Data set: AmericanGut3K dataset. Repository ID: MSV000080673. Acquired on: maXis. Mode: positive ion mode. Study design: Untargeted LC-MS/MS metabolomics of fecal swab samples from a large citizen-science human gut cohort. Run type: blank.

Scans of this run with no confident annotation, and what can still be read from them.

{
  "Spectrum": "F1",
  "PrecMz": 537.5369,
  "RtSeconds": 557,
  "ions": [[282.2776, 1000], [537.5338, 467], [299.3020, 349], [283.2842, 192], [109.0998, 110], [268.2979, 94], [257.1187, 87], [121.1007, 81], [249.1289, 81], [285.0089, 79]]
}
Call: Tentative composition C34H69N2O2+. Estimated probability 0.58.
Possible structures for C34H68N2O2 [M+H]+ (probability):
- N-[2-(hexadecanoylamino)ethyl]hexadecanamide, CCCCCCCCCCCCCCCC(=O)NCCNC(=O)CCCCCCCCCCCCCCC: 20%
- 2-hexyl-N-[2-(2-hexyldecanoylamino)ethyl]decanamide, CCCCCCCCC(CCCCCC)C(=O)NCCNC(=O)C(CCCCCC)CCCCCCCC: 3%
- none of these: 77%
Fragment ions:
- 121.1007 C9H13+
- 268.2979 C18H38N+
- 282.2776 C18H36NO+
- 537.5338 C34H69N2O2+ (precursor)

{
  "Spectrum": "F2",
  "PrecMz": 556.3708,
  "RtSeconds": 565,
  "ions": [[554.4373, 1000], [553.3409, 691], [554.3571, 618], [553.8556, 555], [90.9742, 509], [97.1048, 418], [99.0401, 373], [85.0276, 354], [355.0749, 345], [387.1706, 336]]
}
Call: Fragments with one fitting formula: 85.0276 C4H5O2+.

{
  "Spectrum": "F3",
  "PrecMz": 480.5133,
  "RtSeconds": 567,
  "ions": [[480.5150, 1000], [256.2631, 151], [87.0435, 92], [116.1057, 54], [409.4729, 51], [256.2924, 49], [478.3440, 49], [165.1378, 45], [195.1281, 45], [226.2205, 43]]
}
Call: Tentative composition C32H66NO+.

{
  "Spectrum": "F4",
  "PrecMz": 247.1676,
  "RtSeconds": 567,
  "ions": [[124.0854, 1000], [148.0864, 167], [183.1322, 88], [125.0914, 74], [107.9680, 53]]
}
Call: Tentative composition C12H19N6+. A better scan would help confirm this. Some main peaks are unassigned, so the spectrum may be mixed.

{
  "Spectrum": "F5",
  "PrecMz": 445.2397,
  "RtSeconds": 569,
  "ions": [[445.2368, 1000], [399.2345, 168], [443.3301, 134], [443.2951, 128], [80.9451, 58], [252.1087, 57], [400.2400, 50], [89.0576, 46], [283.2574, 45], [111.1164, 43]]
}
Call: Mass differences fit CH2O2 to 399.2345. Fragments with one fitting formula: 111.1164 C8H15+.

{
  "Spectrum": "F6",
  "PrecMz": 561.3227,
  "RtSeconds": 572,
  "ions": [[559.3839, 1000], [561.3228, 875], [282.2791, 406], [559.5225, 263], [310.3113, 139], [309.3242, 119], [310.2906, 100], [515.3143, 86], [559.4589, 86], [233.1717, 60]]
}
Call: Not annotated.

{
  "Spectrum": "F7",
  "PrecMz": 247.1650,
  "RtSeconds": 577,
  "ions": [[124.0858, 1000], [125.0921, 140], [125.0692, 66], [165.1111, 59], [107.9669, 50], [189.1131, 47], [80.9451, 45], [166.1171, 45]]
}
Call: Tentative composition C12H19N6+. A better scan would help confirm this. Estimated probability 0.82.
Fragment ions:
- 124.0858 C6H10N3+
- 189.1131 C10H13N4+ loss of C2H6N2

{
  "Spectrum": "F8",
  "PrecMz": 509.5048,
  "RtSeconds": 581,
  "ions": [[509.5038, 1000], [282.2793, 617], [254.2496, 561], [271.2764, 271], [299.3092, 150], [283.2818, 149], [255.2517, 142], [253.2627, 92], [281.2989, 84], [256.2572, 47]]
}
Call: Tentative composition C32H65N2O2+. A better scan would help confirm this.

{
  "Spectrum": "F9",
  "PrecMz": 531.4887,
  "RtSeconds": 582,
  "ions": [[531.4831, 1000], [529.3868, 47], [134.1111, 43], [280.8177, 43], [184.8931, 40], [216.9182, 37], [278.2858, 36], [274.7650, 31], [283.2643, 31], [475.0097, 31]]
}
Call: Tentative composition C32H64N2NaO2+. This ion alone may not settle the call.

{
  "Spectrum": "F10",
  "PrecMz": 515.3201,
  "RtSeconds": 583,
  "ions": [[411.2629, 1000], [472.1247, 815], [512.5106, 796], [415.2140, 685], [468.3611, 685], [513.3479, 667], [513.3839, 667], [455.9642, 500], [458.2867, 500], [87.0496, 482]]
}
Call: Tentative composition C27H47O9+. A better scan would help confirm this.

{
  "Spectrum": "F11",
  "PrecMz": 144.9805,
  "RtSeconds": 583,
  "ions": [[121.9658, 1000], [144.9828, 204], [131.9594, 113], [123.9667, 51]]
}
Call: Reads as inorganic or metal-containing ion. Estimated probability 0.80.

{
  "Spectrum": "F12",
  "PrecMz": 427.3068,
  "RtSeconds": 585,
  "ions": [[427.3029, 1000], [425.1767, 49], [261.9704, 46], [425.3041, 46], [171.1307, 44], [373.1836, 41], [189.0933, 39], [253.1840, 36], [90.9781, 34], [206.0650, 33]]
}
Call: Tentative composition C25H39N4O2+. A better scan would help confirm this.

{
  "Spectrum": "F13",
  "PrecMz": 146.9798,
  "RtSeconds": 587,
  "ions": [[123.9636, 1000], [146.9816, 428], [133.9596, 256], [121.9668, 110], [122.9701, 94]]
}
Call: Reads as inorganic or metal-containing ion. Estimated probability 0.80.

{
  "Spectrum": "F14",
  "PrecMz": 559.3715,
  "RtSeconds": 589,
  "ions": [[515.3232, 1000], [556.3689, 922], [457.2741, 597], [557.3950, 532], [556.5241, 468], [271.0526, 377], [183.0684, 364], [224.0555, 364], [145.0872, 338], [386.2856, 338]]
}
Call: No confident match or formula.

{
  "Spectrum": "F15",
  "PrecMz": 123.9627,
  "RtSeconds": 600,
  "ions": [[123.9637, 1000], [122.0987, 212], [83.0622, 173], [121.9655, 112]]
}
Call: Reads as inorganic or metal-containing ion. A better scan would help confirm this. Estimated probability 0.64.
